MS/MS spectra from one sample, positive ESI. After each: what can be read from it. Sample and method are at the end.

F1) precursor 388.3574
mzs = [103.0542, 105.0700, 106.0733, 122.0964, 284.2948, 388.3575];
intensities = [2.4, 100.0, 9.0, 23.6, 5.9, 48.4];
label = ["", "C8H9+", "", "C8H12N+", "C18H38NO+", "precursor"]
Assignment: Tentatively N-(2-phenylethyl)octadecanamide, CCCCCCCCCCCCCCCCCC(=O)NCCc1ccccc1 or a related isomer (C26H45NO, [M+H]+). This structure is predicted, not taken from a compound database. Likely class: Fatty Acyls. Estimated probability 0.68. RT 596 s.
Structure candidates for C26H45NO [M+H]+, most likely first: N-(2-phenylethyl)octadecanamide, CCCCCCCCCCCCCCCCCC(=O)NCCc1ccccc1 (in silico) 0.68; not listed 0.32

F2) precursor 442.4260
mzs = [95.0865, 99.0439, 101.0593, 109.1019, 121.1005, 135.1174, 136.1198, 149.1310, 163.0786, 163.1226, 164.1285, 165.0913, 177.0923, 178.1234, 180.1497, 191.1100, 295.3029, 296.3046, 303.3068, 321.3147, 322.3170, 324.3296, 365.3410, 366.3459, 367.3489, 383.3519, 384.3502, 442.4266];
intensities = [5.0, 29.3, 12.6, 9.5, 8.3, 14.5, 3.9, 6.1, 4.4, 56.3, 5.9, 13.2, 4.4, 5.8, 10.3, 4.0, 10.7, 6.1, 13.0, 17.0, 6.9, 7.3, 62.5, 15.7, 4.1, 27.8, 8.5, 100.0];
label = ["C7H11+", "C5H7O2+", "C5H9O2+", "C8H13+", "C9H13+", "C10H15+", "", "", "", "", "", "", "", "", "", "", "", "", "", "", "", "", "C24H45O2+ (C3H11NO lost)", "", "", "C24H47O3+ (C3H9N lost)", "", "precursor"]
Assignment: Tentative composition C27H56NO3+. Estimated probability 0.79. RT 576 s.

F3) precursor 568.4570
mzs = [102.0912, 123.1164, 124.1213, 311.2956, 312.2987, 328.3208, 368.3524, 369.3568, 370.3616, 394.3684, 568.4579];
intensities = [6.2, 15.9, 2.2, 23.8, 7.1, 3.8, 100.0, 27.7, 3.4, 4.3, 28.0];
label = ["C5H12NO+", "C9H15+", "", "C20H39O2+", "", "", "C23H46NO2+", "", "", "C25H48NO2+", "precursor"]
Assignment: Ion C33H62NO6+, likely [M+H]+ of C33H61NO6; structure open. Estimated probability 0.85. RT 561 s.
Structure candidates for C33H61NO6 [M+H]+, most likely first: CCCCCCCCCCCCCCCCCC(=O)OCCN1C(C)(C)CC(OC(=O)CCC(=O)O)CC1(C)C (in silico) 0.21; not listed 0.79

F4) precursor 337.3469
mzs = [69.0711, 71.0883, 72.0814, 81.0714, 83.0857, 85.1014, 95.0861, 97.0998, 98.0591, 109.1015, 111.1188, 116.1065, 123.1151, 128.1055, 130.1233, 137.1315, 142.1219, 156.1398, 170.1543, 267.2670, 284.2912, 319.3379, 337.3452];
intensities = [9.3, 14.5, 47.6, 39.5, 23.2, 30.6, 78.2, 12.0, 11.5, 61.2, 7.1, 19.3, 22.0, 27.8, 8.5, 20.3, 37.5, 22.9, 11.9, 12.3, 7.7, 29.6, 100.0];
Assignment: The ion is C23H45O+. A better scan would help confirm this. RT 602 s.

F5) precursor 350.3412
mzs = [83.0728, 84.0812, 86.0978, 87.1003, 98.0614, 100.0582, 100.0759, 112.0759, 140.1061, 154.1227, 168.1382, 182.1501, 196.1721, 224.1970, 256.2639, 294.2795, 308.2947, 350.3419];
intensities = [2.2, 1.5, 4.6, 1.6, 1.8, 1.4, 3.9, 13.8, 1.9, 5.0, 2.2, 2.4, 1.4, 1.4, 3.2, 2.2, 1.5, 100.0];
label = ["", "C5H10N+", "", "", "", "", "C5H10NO+", "C6H10NO+", "C8H14NO+", "C9H16NO+", "C10H18NO+", "", "", "", "C16H34NO+ (C7H10 lost)", "C19H36NO+ (C4H8 lost)", "C20H38NO+ (C3H6 lost)", "precursor"]
Assignment: A weak lead: FA 18:1 amide of piperidine, C23H43NO, [M+H]+. Estimated probability 0.60. RT 592 s.

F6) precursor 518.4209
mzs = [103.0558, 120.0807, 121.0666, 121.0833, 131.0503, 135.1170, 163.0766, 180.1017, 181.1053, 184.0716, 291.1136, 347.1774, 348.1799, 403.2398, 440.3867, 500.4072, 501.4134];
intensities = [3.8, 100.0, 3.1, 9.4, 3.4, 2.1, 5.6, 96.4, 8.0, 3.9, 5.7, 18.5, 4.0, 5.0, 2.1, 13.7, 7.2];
label = ["", "C8H10N+", "", "", "", "", "", "C10H14NO2+", "", "", "", "", "", "", "", "", ""]
Assignment: Ion C32H56NO4+, likely [M+H]+ of C32H55NO4; structure open. Likely class: Carboxylic acids and derivatives. Estimated probability 0.78. RT 591 s.

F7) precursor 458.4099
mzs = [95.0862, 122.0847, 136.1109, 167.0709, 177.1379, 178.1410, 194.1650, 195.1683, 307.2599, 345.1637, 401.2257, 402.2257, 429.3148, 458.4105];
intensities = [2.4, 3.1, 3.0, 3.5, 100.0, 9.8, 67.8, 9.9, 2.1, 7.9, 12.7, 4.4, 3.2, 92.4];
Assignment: Tentative formulas, best first: C29H52N3O+ 0.12. RT 557 s.

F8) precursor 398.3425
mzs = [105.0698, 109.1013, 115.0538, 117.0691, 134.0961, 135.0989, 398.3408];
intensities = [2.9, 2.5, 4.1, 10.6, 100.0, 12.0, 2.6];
label = ["", "", "C9H7+", "C9H9+", "C9H12N+", "", "precursor"]
Assignment: Tentative composition C27H44NO+. Estimated probability 0.85. RT 575 s.

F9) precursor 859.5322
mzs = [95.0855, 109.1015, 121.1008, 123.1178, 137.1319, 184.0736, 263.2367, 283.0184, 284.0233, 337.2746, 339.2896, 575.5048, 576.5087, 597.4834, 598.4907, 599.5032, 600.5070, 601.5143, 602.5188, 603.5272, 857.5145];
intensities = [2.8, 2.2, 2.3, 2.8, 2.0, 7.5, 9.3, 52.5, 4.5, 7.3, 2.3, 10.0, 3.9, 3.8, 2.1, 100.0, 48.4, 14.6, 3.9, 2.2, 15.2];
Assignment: Ion C45H80O13P+, likely [M+H]+ of C45H79O13P; structure open. RT 582 s.

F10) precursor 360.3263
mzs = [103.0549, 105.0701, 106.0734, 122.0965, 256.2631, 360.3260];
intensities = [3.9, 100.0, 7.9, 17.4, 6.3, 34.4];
label = ["", "C8H9+", "", "C8H12N+", "C16H34NO+", "precursor"]
Assignment: [M+H]+ of C24H41NO; probably C16 0 N-Acyl 2-phenylethylamine, CCCCCCCCCCCCCCCC(=O)NCCc1ccccc1 or a near isomer. Likely class: Fatty Acyls. Estimated probability 0.80. RT 563 s.
Structure candidates for C24H41NO [M+H]+, most likely first: C16 0 N-Acyl 2-phenylethylamine, CCCCCCCCCCCCCCCC(=O)NCCc1ccccc1 0.80; not listed 0.20

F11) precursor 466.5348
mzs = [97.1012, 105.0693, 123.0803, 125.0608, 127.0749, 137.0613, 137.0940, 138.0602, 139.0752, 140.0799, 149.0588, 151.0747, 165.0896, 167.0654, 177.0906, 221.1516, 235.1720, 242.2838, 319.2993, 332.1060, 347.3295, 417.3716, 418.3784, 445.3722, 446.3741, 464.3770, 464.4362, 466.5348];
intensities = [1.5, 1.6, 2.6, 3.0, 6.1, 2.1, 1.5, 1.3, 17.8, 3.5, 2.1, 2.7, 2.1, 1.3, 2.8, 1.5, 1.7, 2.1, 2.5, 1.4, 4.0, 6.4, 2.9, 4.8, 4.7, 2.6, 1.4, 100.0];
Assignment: Tentative composition C32H68N+. RT 595 s.

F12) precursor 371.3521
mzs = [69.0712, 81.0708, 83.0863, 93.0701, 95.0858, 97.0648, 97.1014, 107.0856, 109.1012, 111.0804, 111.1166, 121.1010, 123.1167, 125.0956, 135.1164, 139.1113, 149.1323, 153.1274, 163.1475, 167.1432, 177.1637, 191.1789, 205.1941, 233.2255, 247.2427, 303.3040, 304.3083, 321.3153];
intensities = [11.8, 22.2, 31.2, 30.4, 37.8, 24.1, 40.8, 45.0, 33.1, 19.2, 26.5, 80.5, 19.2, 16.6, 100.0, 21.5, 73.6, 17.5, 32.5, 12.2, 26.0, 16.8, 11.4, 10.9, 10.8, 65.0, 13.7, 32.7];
label = ["", "C6H9+", "C6H11+", "C7H9+", "C7H11+", "C6H9O+", "C7H13+", "C8H11+", "C8H13+", "C7H11O+", "C8H15+", "C9H13+", "C9H15+", "C8H13O+", "C10H15+", "C9H15O+", "C11H17+", "C10H17O+", "C12H19+", "C11H19O+", "C13H21+", "C14H23+", "", "", "", "C22H39+ (CH8O3 lost)", "", "C22H41O+ (CH6O2 lost)"]
Assignment: Tentatively methyl 13-hydroxydocosanoate, CCCCCCCCCC(O)CCCCCCCCCCCC(=O)OC or a related isomer (C23H46O3, [M+H]+). Likely class: Fatty Acyls. Estimated probability 0.52. RT 606 s.
Structure candidates for C23H46O3 [M+H]+, most likely first: Methyl 22-hydroxydocosanoate, COC(=O)CCCCCCCCCCCCCCCCCCCCCO 0.10; methyl 12-hydroxydocosanoate, CCCCCCCCCCC(O)CCCCCCCCCCC(=O)OC 0.06; methyl 17-hydroxydocosanoate, CCCCCC(O)CCCCCCCCCCCCCCCC(=O)OC 0.05; methyl 11-hydroxydocosanoate, CCCCCCCCCCCC(O)CCCCCCCCCC(=O)OC 0.04; methyl 13-hydroxydocosanoate, CCCCCCCCCC(O)CCCCCCCCCCCC(=O)OC 0.03; not listed 0.72

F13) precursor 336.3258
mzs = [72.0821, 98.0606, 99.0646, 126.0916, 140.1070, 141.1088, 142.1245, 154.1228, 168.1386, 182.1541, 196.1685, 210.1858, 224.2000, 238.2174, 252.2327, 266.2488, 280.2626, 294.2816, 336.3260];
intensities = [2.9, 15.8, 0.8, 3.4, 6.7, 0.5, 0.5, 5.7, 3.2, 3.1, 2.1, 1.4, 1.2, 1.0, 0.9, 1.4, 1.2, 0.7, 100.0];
label = ["", "C5H8NO+", "", "C7H12NO+", "C8H14NO+", "", "", "C9H16NO+", "C10H18NO+", "C11H20NO+", "", "C13H24NO+", "C14H26NO+", "C15H28NO+ (C7H14 lost)", "C16H30NO+ (C6H12 lost)", "C17H32NO+ (C5H10 lost)", "C18H34NO+ (C4H8 lost)", "", "precursor"]
Assignment: A weak lead: FA 18:1 amide of pyrrolidine, C22H41NO, [M+H]+. Estimated probability 0.56. RT 570 s.

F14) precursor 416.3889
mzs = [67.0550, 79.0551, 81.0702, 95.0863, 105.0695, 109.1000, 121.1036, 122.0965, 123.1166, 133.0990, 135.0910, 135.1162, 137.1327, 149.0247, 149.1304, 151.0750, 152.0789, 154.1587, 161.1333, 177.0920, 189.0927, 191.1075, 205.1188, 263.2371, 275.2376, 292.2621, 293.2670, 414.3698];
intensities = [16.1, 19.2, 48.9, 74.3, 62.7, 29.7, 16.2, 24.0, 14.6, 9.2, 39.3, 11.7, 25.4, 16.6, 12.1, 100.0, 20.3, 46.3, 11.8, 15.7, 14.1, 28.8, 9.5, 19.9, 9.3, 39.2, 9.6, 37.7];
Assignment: By mass alone: 161.1333 C12H17+, 154.1587 C10H20N+, 137.1327 C10H17+, 135.1162 C10H15+, 135.0910 C8H11N2+, 123.1166 C9H15+, 122.0965 C8H12N+, 105.0695 C8H9+, 95.0863 C7H11+, 81.0702 C6H9+. RT 603 s.

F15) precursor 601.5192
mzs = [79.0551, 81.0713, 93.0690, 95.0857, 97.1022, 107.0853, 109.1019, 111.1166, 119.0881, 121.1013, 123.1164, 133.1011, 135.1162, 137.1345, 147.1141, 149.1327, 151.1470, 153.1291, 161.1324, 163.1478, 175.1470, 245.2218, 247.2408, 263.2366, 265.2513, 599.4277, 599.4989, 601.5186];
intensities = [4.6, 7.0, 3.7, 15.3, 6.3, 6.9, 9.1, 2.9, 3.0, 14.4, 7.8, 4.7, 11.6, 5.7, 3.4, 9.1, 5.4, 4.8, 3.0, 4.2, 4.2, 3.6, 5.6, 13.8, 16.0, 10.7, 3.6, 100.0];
label = ["C6H7+", "", "C7H9+", "C7H11+", "C7H13+", "C8H11+", "C8H13+", "C8H15+", "", "C9H13+", "C9H15+", "C10H13+", "C10H15+", "", "", "C11H17+", "", "", "C12H17+", "C12H19+", "", "", "", "C18H31O+", "", "", "", "precursor"]
Assignment: Tentative composition C39H69O4+. Estimated probability 0.85. RT 605 s.

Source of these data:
Source given for the study: food metagenome
Instrument: maXis
Preparation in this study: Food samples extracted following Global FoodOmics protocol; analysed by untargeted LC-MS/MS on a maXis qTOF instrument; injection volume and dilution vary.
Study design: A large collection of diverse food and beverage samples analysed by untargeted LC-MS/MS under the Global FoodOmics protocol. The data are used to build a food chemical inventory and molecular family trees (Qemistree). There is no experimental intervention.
Material: peanut
Method: dilution 5x
Data set: GFOP - subsets - Qemistree
MassIVE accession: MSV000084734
